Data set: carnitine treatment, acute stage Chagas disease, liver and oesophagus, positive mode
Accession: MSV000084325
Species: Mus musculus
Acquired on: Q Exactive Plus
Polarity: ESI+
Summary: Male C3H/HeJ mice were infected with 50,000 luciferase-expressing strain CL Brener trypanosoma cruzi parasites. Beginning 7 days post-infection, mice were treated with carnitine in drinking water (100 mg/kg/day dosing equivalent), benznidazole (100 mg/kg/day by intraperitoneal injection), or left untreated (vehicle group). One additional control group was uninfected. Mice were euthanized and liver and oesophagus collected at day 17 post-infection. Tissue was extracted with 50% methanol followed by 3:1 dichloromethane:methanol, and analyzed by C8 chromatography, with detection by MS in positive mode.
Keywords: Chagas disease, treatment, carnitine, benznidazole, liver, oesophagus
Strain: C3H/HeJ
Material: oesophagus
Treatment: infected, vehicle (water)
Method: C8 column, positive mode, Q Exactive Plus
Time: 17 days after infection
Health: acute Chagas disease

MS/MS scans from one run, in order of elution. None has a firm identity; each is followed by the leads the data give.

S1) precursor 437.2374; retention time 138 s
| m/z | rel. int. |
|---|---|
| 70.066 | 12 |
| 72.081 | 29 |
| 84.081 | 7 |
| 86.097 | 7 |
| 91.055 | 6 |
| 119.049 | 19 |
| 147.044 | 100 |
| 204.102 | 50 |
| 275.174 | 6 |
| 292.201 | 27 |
Small ions: 91.055 C7H7+, 86.097 C5H12N+, 84.081 C5H10N+, 72.081 C4H10N+, 70.066 C4H8N+.

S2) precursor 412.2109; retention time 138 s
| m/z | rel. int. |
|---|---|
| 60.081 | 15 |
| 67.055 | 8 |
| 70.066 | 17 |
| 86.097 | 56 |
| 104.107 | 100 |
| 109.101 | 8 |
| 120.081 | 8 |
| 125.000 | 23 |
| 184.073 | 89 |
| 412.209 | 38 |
A weak lead: LPC 9:1;O, C17H34NO8P, [M+H]+.
Assigned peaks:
  m/z 412.209 C17H35NO8P+ (precursor)
  m/z 184.073 C5H15NO4P+
  m/z 125.000 C2H6O4P+
  m/z 120.081 C8H10N+
  m/z 109.101 C8H13+
  m/z 104.107 C5H14NO+
  m/z 86.097 C5H12N+
  m/z 70.066 C4H8N+
  m/z 67.055 C5H7+
  m/z 60.081 C3H10N+

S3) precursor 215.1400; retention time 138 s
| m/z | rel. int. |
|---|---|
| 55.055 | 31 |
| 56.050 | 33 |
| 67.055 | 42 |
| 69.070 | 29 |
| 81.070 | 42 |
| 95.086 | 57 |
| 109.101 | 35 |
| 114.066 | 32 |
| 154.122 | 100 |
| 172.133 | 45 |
[M+H]+ of C10H18N2O3; best candidate, uncertain: Dethiobiotin, CC1NC(=O)NC1CCCCCC(=O)O. A better scan would help confirm this.
Ranked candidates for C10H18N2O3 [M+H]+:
  Dethiobiotin, CC1NC(=O)NC1CCCCCC(=O)O (0.59)
  none of these (0.41)
Assigned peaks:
  m/z 172.133 C9H18NO2+ (HNCO lost)
  m/z 154.122 C9H16NO+ (CH3NO2 lost)
  m/z 109.101 C8H13+ (C2H6N2O3 lost)
  m/z 95.086 C7H11+ (C3H8N2O3 lost)
  m/z 81.070 C6H9+ (C4H10N2O3 lost)
  m/z 69.070 C5H9+ (C5H10N2O3 lost)
  m/z 67.055 C5H7+ (C5H12N2O3 lost)
  m/z 56.050 C3H6N+ (C7H13NO3 lost)
  m/z 55.055 C4H7+ (C6H12N2O3 lost)

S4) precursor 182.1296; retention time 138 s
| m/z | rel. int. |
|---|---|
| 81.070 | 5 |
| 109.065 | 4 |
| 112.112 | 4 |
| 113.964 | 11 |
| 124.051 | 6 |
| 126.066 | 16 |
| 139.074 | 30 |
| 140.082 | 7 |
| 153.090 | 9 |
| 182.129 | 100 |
C9H16N3O+; most likely C9H15N3O as [M+H]+. No structure assigned.
Assigned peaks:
  m/z 182.129 C9H16N3O+ (precursor)
  m/z 153.090 C7H11N3O+•
  m/z 140.082 C6H10N3O+ (C3H6 lost)
  m/z 139.074 C6H9N3O+•
  m/z 126.066 C5H8N3O+ (C4H8 lost)
  m/z 124.051 C5H6N3O+ (C4H10 lost)
  m/z 112.112 C7H14N+ (C2H2N2O lost)
  m/z 109.065 C7H9O+ (C2H7N3 lost)
  m/z 81.070 C6H9+ (C3H7N3O lost)

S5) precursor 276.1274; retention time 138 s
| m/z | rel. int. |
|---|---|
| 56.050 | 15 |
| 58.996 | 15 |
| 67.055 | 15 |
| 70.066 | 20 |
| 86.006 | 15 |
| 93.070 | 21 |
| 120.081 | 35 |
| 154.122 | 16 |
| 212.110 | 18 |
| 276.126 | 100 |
[M+H]+ of C12H21NO4S; best candidate, uncertain: 2-(7-carboxyheptyl)-1,3-thiazolidine-4-carboxylic acid, O=C(O)CCCCCCCC1NC(C(=O)O)CS1.
Ranked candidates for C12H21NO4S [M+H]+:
  2-(7-carboxyheptyl)-1,3-thiazolidine-4-carboxylic acid, O=C(O)CCCCCCCC1NC(C(=O)O)CS1 (0.69)
  none of these (0.31)
Assigned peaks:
  m/z 276.126 C12H22NO4S+ (precursor)
  m/z 212.110 C11H18NOS+ (CH2O2 + H2O lost)
  m/z 154.122 C9H16NO+ (C3H6O3S lost)
  m/z 120.081 C8H10N+ (C4H12O4S lost)
  m/z 93.070 C7H9+ (C5H13NO4S lost)
  m/z 86.006 C3H4NS+ (C9H18O4 lost)
  m/z 70.066 C4H8N+
  m/z 67.055 C5H7+
  m/z 58.996 C2H3S+
  m/z 56.050 C3H6N+

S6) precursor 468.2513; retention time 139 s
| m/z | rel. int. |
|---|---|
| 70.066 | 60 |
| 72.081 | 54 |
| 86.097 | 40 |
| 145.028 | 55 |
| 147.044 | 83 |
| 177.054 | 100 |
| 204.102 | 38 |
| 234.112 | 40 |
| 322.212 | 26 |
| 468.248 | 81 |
Tentatively COc1cc(C=CC(=O)NCCCNCCCCNC(=O)C=Cc2ccc(O)cc2)ccc1O or a related isomer (C26H33N3O5, [M+H]+).
Ranked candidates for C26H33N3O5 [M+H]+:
  COc1cc(C=CC(=O)N(CCCCN)CCCNC(=O)C=Cc2ccc(O)cc2)ccc1O (0.18)
  COc1cc(C=CC(=O)NCCCN(CCCCN)C(=O)C=Cc2ccc(O)cc2)ccc1O (0.10)
  COc1cc(C=CC(=O)NCCCCNCCCNC(=O)C=Cc2ccc(O)cc2)ccc1O (0.04)
  COc1cc(C=CC(=O)NCCCNCCCCNC(=O)C=Cc2ccc(O)cc2)ccc1O (0.04)
  none of these (0.64)
Assigned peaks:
  m/z 468.248 C26H34N3O5+ (precursor)
  m/z 322.212 C17H28N3O3+ (C9H6O2 lost)
  m/z 234.112 C13H16NO3+
  m/z 204.102 C12H14NO2+
  m/z 177.054 C10H9O3+
  m/z 147.044 C9H7O2+
  m/z 145.028 C9H5O2+
  m/z 86.097 C5H12N+
  m/z 72.081 C4H10N+
  m/z 70.066 C4H8N+

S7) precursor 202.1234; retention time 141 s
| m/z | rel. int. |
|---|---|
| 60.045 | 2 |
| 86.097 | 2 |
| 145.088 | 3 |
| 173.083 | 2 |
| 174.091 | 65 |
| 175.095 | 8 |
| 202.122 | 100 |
[M+H]+ of C13H15NO; best candidate, uncertain: 6-ethoxy-2,4-dimethylquinoline, CCOc1ccc2nc(C)cc(C)c2c1. Likely class: Quinolines and derivatives.
Ranked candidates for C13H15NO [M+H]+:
  6-ethoxy-2,4-dimethylquinoline, CCOc1ccc2nc(C)cc(C)c2c1 (0.67)
  none of these (0.33)
Assigned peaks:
  m/z 202.122 C13H16NO+ (precursor)
  m/z 174.091 C11H12NO+ (C2H4 lost)

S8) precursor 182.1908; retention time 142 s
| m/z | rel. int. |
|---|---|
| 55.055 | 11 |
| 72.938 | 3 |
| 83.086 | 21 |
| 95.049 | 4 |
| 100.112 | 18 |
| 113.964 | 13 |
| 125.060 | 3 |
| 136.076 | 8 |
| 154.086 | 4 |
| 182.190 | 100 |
Ion formula probably C12H24N+.

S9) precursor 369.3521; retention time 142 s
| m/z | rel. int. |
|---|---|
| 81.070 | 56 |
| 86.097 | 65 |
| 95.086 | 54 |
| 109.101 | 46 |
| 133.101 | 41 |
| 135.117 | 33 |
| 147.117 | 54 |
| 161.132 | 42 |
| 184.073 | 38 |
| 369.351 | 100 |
Small ions: 161.132 C12H17+, 147.117 C11H15+, 135.117 C10H15+, 133.101 C10H13+, 109.101 C8H13+, 95.086 C7H11+, 86.097 C5H12N+, 81.070 C6H9+.

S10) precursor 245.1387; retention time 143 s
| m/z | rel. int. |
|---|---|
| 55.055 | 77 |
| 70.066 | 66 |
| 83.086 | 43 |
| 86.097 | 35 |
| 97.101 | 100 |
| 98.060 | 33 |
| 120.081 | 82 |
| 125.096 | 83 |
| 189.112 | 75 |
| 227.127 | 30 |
Losses from the precursor: C6H10O5 to 83.086. Small ions: 120.081 C8H10N+, 98.060 C5H8NO+, 97.101 C7H13+, 86.097 C5H12N+, 83.086 C6H11+, 70.066 C4H8N+, 55.055 C4H7+. Often a marker: 120.081 (phenylalanine immonium), 86.097 (leucine or isoleucine immonium), 70.066 (proline immonium); isomers are possible.

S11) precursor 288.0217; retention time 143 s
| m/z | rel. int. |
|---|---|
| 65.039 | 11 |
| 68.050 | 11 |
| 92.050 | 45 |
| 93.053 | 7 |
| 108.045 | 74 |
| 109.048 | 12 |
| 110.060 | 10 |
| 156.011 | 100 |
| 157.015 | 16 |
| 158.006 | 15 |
Small ions: 108.045 C6H6NO+, 68.050 C4H6N+, 65.039 C5H5+.

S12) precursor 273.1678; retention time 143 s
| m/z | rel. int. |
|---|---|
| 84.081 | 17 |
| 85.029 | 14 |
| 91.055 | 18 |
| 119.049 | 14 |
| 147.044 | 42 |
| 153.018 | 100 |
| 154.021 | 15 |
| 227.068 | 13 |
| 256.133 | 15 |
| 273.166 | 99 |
Small ions: 91.055 C7H7+, 84.081 C5H10N+. Often a marker: 91.055 (benzyl or tropylium), 84.081 (lysine or pipecolate immonium); isomers are possible.

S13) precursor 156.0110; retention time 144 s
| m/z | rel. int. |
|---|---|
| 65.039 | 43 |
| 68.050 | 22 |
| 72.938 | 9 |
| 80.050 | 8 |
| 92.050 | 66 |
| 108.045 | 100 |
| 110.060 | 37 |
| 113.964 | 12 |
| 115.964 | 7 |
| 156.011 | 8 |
[M+H-H2O]+ of C6H7NO3S, probably Sulfanilic acid, Nc1ccc(S(=O)(=O)O)cc1.
Ranked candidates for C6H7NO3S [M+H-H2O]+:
  Sulfanilic acid, Nc1ccc(S(=O)(=O)O)cc1 (0.78)
  6-iminocyclohexa-1,4-diene-1-sulfonic acid, N=C1C=CCC=C1S(=O)(=O)O (0.07)
  1H-azepine-3-sulfonic acid, O=S(=O)(O)C1=CNC=CC=C1 (0.04)
  none of these (0.11)
Assigned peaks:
  m/z 156.011 C6H6NO2S+ (precursor)
  m/z 113.964 C3NO2S+ (C3H6 lost)
  m/z 108.045 C6H6NO+ (OS lost)
  m/z 92.050 C6H6N+ (*c1ccc(N)cc1)
  m/z 80.050 C5H6N+ (CO2S lost)
  m/z 68.050 C4H6N+ (C2O2S lost)
  m/z 65.039 C5H5+ (CHNO2S lost)

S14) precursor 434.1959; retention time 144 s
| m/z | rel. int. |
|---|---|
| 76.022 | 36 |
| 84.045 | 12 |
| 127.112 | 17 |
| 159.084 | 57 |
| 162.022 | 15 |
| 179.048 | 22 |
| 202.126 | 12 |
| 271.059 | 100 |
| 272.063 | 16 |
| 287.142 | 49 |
C18H32N3O7S+; most likely C18H31N3O7S as [M+H]+. No structure assigned. A better scan would help confirm this.
Ranked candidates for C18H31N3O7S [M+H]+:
  CCCCCC(=O)CCSCC(NC(=O)CCC(N)C(=O)O)C(=O)NCC(=O)O (in silico) (0.15)
  CCCCCC(CC=O)SCC(NC(=O)CCC(N)C(=O)O)C(=O)NCC(=O)O (0.03)
  none of these (0.82)
Assigned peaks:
  m/z 287.142 C13H23N2O3S+ (C5H9NO4 lost)
  m/z 271.059 C7H15N2O7S+ (C11H17N lost)
  m/z 202.126 C10H20NOS+
  m/z 179.048 C5H11N2O3S+
  m/z 159.084 C8H15OS+
  m/z 127.112 C8H15O+
  m/z 84.045 C4H6NO+
  m/z 76.022 C2H6NS+

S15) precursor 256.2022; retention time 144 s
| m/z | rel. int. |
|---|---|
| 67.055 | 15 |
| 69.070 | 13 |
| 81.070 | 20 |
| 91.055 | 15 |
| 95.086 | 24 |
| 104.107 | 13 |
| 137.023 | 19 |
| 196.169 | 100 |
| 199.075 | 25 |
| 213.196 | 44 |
Small ions: 104.107 C5H14NO+, 95.086 C7H11+, 91.055 C7H7+, 81.070 C6H9+, 69.070 C5H9+, 67.055 C5H7+. Often a marker: 91.055 (benzyl or tropylium); isomers are possible.

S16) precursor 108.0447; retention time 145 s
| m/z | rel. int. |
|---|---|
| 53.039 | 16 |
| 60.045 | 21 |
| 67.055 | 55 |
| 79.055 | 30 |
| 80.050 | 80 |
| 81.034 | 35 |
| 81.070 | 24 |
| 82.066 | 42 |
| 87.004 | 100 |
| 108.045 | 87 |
The ion is C6H6NO+. May be an in-source fragment. Some main peaks are unassigned, so the spectrum may be mixed.

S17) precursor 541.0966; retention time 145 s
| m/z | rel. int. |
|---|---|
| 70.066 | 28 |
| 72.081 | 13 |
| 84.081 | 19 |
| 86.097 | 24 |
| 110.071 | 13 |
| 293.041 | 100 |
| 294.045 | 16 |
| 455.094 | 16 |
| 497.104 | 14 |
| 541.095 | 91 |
Small ions: 110.071 C5H8N3+, 86.097 C5H12N+, 84.081 C5H10N+, 72.081 C4H10N+, 70.066 C4H8N+. Often a marker: 84.081 (lysine or pipecolate immonium), 70.066 (proline immonium); isomers are possible. Formula candidates: C25H16F3N4O7+ (score 0.17, explains 89%).

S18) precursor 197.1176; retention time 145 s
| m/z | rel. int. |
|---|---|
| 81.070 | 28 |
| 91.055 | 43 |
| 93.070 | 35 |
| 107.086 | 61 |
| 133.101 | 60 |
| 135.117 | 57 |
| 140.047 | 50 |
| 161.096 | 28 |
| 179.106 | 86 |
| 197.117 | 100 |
Losses from the precursor: 2 H2O to 161.096, CH2O2 + H2O to 133.101. Small ions: 135.117 C10H15+, 133.101 C10H13+, 107.086 C8H11+, 93.070 C7H9+, 91.055 C7H7+, 81.070 C6H9+. Often a marker: 91.055 (benzyl or tropylium); isomers are possible.

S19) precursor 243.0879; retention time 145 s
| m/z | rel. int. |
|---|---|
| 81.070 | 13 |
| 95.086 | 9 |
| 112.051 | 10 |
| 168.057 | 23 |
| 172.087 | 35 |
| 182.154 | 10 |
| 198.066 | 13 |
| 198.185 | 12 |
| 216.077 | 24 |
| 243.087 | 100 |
[M+H]+ of C12H10N4O2; best candidate, uncertain: lumichrome, Cc1cc2nc3[nH]c(=O)[nH]c(=O)c3nc2cc1C.

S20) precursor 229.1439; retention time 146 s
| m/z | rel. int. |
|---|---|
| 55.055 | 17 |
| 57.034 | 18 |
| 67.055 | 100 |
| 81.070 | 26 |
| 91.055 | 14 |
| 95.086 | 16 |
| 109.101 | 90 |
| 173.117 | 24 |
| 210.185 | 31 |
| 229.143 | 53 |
C12H21O4+; most likely C12H20O4 as [M+H]+. No structure assigned. A better scan would help confirm this.
Assigned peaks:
  m/z 229.143 C12H21O4+ (precursor)
  m/z 173.117 C9H17O3+ (C3H4O lost)
  m/z 109.101 C8H13+ (C4H8O4 lost)
  m/z 95.086 C7H11+ (C5H10O4 lost)
  m/z 91.055 C7H7+ (C5H14O4 lost)
  m/z 81.070 C6H9+ (C6H12O4 lost)
  m/z 67.055 C5H7+ (C7H14O4 lost)
  m/z 57.034 C3H5O+ (C9H16O3 lost)
  m/z 55.055 C4H7+ (C8H14O4 lost)

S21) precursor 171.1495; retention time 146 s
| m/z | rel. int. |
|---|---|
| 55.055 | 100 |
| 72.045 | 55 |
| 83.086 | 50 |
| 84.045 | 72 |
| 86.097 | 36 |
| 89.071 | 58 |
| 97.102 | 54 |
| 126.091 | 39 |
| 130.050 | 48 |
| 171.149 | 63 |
C9H19N2O+; most likely C9H18N2O as [M+H]+. No structure assigned. A better scan would help confirm this.
Assigned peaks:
  m/z 171.149 C9H19N2O+ (precursor)
  m/z 126.091 C7H12NO+ (C2H7N lost)
  m/z 97.102 C7H13+ (C2H6N2O lost)
  m/z 89.071 C3H9N2O+ (C6H10 lost)
  m/z 86.097 C5H12N+ (C4H7NO lost)
  m/z 84.045 C4H6NO+ (C5H13N lost)
  m/z 83.086 C6H11+ (C3H8N2O lost)
  m/z 72.045 C3H6NO+ (C6H13N lost)
  m/z 55.055 C4H7+ (C5H12N2O lost)

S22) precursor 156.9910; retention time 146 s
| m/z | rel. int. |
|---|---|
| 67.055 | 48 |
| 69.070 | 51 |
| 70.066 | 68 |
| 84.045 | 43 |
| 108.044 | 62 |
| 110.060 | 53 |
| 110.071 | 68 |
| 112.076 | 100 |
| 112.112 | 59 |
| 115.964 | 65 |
Not annotated.

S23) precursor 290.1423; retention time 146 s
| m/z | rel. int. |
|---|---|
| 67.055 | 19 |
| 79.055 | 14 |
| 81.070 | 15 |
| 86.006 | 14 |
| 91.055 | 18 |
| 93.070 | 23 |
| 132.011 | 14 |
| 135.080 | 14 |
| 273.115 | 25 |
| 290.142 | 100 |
Ion formula probably C13H24NO4S+.
Assigned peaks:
  m/z 290.142 C13H24NO4S+ (precursor)
  m/z 273.115 C13H21O4S+ (NH3 lost)
  m/z 135.080 C9H11O+ (C4H13NO3S lost)
  m/z 132.011 C4H6NO2S+ (C9H18O2 lost)
  m/z 93.070 C7H9+ (C6H15NO4S lost)
  m/z 91.055 C7H7+ (C6H17NO4S lost)
  m/z 86.006 C3H4NS+
  m/z 81.070 C6H9+
  m/z 79.055 C6H7+
  m/z 67.055 C5H7+

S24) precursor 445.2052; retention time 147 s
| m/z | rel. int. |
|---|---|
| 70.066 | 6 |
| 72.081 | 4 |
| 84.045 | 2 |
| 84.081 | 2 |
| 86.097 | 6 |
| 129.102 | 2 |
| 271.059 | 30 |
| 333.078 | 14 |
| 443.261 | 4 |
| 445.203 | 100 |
Small ions: 86.097 C5H12N+, 84.081 C5H10N+, 84.045 C4H6NO+, 72.081 C4H10N+, 70.066 C4H8N+. Often a marker: 70.066 (proline immonium); isomers are possible.

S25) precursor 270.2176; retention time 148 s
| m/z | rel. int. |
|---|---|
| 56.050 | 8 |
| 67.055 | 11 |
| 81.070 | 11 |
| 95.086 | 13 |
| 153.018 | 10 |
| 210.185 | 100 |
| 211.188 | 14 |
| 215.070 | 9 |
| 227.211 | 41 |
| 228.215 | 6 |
C14H28N3O2+; most likely C14H27N3O2 as [M+H]+. No structure assigned.
Assigned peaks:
  m/z 227.211 C13H27N2O+ (HNCO lost)
  m/z 210.185 C13H24NO+ (CH4N2O lost)
  m/z 95.086 C7H11+ (C7H17N3O2 lost)
  m/z 81.070 C6H9+ (C8H19N3O2 lost)
  m/z 67.055 C5H7+
  m/z 56.050 C3H6N+

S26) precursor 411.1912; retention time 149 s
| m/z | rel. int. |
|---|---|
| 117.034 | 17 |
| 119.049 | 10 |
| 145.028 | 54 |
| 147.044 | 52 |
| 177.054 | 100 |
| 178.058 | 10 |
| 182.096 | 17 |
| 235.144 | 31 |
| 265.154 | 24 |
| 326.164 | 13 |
[M+H]+ of C23H26N2O5, probably COc1cc(C=CC(=O)NCCCCNC(=O)C=Cc2ccc(O)cc2)ccc1O. Likely class: Cinnamic acids and derivatives.
Ranked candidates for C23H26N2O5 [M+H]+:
  COc1cc(C=CC(=O)NCCCCNC(=O)C=Cc2ccc(O)cc2)ccc1O (0.71)
  Coumaroyl feruloylputrescine, COc1cc(C=CC(=O)N(CCCCN)C(=O)C=Cc2ccc(O)cc2)ccc1O (0.04)
  none of these (0.25)
Assigned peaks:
  m/z 326.164 C19H22N2O3+•
  m/z 265.154 C14H21N2O3+ (C9H6O2 lost)
  m/z 235.144 C13H19N2O2+ (*NCCCCNC(=O)C=Cc1ccc(O)cc1)
  m/z 182.096 C13H12N+
  m/z 177.054 C10H9O3+ feruloyl acylium
  m/z 147.044 C9H7O2+ coumaroyl acylium
  m/z 145.028 C9H5O2+
  m/z 119.049 C8H7O+ (*C=Cc1ccc(O)cc1)
  m/z 117.034 C8H5O+

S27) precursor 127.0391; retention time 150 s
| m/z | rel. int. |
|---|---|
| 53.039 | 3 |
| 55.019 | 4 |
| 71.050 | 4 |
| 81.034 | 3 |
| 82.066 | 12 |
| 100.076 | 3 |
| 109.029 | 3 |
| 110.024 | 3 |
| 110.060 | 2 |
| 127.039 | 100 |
Ion formula probably C6H7O3+.

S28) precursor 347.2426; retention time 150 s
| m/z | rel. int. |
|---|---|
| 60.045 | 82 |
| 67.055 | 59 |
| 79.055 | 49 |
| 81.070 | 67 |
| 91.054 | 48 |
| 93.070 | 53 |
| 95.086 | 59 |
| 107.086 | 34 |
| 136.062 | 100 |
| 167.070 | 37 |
Small ions: 107.086 C8H11+, 95.086 C7H11+, 93.070 C7H9+, 91.054 C7H7+, 81.070 C6H9+, 79.055 C6H7+, 67.055 C5H7+, 60.045 C2H6NO+. Often a marker: 91.054 (benzyl or tropylium); isomers are possible.

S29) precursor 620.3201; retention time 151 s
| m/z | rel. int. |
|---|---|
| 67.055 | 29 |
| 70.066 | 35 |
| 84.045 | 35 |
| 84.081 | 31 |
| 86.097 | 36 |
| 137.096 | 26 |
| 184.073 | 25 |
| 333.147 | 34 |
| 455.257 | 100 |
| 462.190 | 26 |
Ion formula probably C28H50N3O10S+. Another ion of the same compound would help confirm this.
Assigned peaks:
  m/z 462.190 C19H32N3O8S+ (C9H18O2 lost)
  m/z 333.147 C20H19N3O2+•
  m/z 184.073 C9H12O4+•
  m/z 137.096 C9H13O+
  m/z 86.097 C5H12N+
  m/z 84.081 C5H10N+
  m/z 84.045 C4H6NO+
  m/z 70.066 C4H8N+
  m/z 67.055 C5H7+

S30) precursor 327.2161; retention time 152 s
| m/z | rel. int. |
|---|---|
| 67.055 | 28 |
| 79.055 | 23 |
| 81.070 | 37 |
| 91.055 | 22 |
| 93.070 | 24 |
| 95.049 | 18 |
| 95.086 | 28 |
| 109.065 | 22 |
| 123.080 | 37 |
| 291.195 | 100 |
Small ions: 109.065 C7H9O+, 95.086 C7H11+, 95.049 C6H7O+, 93.070 C7H9+, 91.055 C7H7+, 81.070 C6H9+, 79.055 C6H7+, 67.055 C5H7+. Often a marker: 91.055 (benzyl or tropylium); isomers are possible.
